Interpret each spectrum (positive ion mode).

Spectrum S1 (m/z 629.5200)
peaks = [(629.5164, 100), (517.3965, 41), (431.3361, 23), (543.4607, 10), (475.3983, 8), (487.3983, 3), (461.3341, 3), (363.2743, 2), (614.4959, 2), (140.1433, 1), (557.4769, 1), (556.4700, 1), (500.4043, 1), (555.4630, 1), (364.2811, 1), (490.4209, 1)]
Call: Reads as inorganic or metal-containing ion. A better scan would help confirm this. Retention time: 2154 s.

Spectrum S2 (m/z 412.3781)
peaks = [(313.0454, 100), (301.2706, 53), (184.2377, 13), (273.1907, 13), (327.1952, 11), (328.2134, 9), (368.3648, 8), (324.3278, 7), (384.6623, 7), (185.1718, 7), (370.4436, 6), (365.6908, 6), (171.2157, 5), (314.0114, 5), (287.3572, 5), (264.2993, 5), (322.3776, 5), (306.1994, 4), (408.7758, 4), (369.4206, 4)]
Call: Ion formula C25H50NO3+; adduct and structure open. A better scan would help confirm this. Retention time: 2157 s.

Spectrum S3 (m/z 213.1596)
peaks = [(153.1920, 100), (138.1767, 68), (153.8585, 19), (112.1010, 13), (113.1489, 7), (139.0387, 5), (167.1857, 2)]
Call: Ion formula C11H21N2O2+; adduct and structure open. A better scan would help confirm this. Much of the strong signal is not assigned to this ion. Retention time: 2164 s.

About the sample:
Species: Homo sapiens
Mass spectrometer: LTQ Orbitrap Velos
Sample: method: lipidomics LC-MS/MS positive mode, HSS T3 column, LTQ Orbitrap Velos; time: 48 h; treatment: mock infection; material: primary human airway epithelial cells
Dataset: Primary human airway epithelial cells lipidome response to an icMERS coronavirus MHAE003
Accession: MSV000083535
